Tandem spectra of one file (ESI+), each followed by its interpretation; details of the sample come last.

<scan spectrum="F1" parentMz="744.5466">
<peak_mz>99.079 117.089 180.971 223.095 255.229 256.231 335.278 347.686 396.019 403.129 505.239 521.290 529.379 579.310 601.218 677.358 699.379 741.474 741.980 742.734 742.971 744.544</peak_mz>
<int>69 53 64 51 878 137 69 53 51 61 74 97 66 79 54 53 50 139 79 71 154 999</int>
<ann>"C6H11O+" "" "" "C12H15O4+" "C16H31O2+" "" "C18H39O5+" "" "" "" "" "" "" "" "" "" "" "" "" "" "" "C37H78NO13+ precursor"</ann>
</scan>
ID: Ion C37H78NO13+, likely [M+NH4]+ of C37H74O13; structure open. A better scan would help confirm this. Confidence 0.83. Retention time: 10.1 min.
Possible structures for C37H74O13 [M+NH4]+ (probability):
CCCCCCCCCCCCCC(=O)OCCOCCOCCOCCOCCOCCOCCOCCOCCOCCOCCOC (in silico), p=16%
none of these, p=84%

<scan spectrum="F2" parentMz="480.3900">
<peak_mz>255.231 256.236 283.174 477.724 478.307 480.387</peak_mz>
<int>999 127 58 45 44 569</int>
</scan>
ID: Tentative formulas, best first: C25H54NO7+ 0.10. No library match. Retention time: 10.3 min.

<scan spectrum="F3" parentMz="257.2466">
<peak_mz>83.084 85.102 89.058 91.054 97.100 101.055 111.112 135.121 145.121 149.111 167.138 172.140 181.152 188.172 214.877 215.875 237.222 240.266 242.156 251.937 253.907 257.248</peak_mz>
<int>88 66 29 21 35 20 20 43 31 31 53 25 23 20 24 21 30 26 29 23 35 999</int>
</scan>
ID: Small ions: 97.100 C7H13+, 83.084 C6H11+. Formula: undetermined. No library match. Retention time: 10.4 min.

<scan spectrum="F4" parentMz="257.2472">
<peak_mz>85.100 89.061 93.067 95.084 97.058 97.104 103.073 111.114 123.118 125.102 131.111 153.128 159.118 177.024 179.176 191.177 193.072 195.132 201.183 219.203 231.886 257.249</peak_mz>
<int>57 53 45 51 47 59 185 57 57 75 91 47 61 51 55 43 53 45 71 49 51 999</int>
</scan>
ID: Precursor loses C4H8 to 201.183. Small ions: 85.100 C6H13+. Formula: undetermined. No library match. Retention time: 10.4 min.

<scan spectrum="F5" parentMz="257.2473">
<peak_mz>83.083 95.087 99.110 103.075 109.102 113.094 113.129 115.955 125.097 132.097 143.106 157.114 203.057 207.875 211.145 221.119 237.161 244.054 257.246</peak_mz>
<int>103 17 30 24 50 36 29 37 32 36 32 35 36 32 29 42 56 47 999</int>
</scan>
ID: Composition C16H33O2+; not identified further. A better scan would help confirm this. Retention time: 10.4 min.

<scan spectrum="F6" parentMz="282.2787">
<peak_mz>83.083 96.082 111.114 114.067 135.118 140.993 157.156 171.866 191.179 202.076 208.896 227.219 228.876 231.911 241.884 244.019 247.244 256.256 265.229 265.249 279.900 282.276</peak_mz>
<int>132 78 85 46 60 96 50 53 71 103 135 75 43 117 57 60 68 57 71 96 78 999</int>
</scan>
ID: Tentative composition C18H36NO+. A better scan would help confirm this. Retention time: 10.5 min.

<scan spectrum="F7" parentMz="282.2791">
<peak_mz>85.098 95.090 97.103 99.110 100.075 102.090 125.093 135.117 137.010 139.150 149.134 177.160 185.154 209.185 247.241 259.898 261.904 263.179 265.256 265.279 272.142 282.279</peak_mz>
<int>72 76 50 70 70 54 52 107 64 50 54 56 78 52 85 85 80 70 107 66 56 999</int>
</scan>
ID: Tentative composition C18H36NO+. Retention time: 10.6 min.

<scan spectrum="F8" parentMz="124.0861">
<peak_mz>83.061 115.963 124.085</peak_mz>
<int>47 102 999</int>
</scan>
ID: Tentative composition C6H10N3+. A better scan would help confirm this. Retention time: 11.2 min.

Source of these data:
Instrument: maXis
Sample metadata: method: maXis; run type: blank
Study: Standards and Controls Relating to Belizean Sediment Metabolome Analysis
